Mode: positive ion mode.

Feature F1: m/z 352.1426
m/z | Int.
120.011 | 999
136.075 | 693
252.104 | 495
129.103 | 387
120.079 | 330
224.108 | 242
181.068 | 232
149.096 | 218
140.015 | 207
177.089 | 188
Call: C14H26NO7S+; most likely C14H25NO7S as [M+H]+. No structure assigned. A better scan would help confirm this. Confidence 0.74. It comes off at 167 s.
Peak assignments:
- 252.104 C13H18NO2S+ loss of CH8O5
- 181.068 C10H13OS+ loss of C4H13NO6
- 177.089 C11H13O2+ loss of C3H13NO5S
- 149.096 C10H13O+
- 136.075 C8H10NO+
- 120.011 C3H6NO2S+

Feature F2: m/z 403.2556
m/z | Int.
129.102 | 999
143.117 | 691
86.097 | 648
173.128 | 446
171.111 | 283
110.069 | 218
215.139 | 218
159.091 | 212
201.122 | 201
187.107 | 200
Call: C18H35N4O6+; most likely C18H34N4O6 as [M+H]+. No structure assigned. A better scan would help confirm this. Confidence 0.71. It comes off at 171 s.
Peak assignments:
- 215.139 C10H19N2O3+ loss of C8H16N2O3
- 201.122 C9H17N2O3+
- 187.107 C8H15N2O3+
- 173.128 C8H17N2O2+
- 171.111 C8H15N2O2+
- 159.091 C10H11N2+
- 143.117 C7H15N2O+
- 129.102 C6H13N2O+
- 86.097 C5H12N+

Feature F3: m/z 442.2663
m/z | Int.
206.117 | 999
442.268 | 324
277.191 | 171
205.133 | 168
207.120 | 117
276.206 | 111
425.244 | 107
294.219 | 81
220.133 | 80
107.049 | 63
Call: C20H36N5O6+; most likely C20H35N5O6 as [M+H]+. No structure assigned. A better scan would help confirm this. Confidence 0.72. It comes off at 186 s.
Peak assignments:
- 442.268 C20H36N5O6+ (precursor)
- 277.191 C16H25N2O2+ loss of C4H11N3O4
- 276.206 C16H26N3O+ loss of C4H10N2O5
- 220.133 C13H18NO2+
- 206.117 C12H16NO2+
- 205.133 C12H17N2O+
- 107.049 C7H7O+

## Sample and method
Source: Mus musculus
Acquired on: maXis
Preparation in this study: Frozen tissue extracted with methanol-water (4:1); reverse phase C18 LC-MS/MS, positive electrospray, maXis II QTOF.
Sample: sex: female; latitude and longitude as deposited: 32.88 N, 117.23 W; medium: protein restricted; material: small intestine; extract: methanol-water (4:1); method: C18 reverse phase, ESI positive, maXis II; treatment: gavage of labeled Tyr-CA
Project: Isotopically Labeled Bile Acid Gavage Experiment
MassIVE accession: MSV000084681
